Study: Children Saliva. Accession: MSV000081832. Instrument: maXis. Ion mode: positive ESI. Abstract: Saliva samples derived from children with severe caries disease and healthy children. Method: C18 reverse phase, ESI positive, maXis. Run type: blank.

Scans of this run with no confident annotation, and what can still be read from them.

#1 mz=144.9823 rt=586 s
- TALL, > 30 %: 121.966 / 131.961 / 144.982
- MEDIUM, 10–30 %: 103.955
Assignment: Probably not a sample metabolite as such: iron adduct ion, FeC3H7NO2+. A better scan would help confirm this.

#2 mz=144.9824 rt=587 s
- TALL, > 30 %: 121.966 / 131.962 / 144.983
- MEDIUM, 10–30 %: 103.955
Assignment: Probably not a sample metabolite as such: iron adduct ion, FeC3H7NO2+. A better scan would help confirm this.

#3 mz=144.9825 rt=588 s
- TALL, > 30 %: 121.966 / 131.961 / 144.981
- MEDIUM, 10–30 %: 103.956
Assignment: Probably not a sample metabolite as such: iron adduct ion, FeC3H7NO2+. A better scan would help confirm this.

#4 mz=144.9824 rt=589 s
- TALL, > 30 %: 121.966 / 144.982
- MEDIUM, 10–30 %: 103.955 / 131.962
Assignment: Probably not a sample metabolite as such: iron adduct ion, FeC3H7NO2+. A better scan would help confirm this.

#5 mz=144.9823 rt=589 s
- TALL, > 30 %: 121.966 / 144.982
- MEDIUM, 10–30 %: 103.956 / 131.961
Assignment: Probably not a sample metabolite as such: iron adduct ion, FeC3H7NO2+. A better scan would help confirm this.

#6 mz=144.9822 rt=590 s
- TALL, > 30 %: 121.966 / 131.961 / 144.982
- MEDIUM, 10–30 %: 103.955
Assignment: Probably not a sample metabolite as such: iron adduct ion, FeC3H7NO2+. A better scan would help confirm this.

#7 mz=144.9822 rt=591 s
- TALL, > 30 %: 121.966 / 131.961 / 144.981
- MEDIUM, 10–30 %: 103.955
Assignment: Likely inorganic or metal-containing ion.

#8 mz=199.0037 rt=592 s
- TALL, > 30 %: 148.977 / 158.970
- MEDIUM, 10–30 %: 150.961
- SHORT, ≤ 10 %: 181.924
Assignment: Likely inorganic or metal-containing ion.

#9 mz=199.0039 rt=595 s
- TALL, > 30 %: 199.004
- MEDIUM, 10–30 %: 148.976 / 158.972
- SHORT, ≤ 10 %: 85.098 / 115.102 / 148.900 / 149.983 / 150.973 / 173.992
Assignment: Likely inorganic or metal-containing ion.

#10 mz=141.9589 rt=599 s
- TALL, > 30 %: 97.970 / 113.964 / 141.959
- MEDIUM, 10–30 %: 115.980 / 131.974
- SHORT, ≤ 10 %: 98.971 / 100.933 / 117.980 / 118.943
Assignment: Likely inorganic or metal-containing ion.

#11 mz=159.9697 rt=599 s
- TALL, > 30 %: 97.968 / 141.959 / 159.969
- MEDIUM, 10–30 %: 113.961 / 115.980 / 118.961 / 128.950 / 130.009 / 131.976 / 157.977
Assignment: Ion formula probably C4H2NO4S+.

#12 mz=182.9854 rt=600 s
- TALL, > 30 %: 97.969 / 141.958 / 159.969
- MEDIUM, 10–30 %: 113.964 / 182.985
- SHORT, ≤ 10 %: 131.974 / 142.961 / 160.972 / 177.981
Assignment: Likely inorganic or metal-containing ion.

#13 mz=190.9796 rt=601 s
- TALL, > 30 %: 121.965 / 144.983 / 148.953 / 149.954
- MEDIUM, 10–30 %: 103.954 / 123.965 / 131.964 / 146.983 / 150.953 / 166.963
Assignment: Likely inorganic or metal-containing ion.
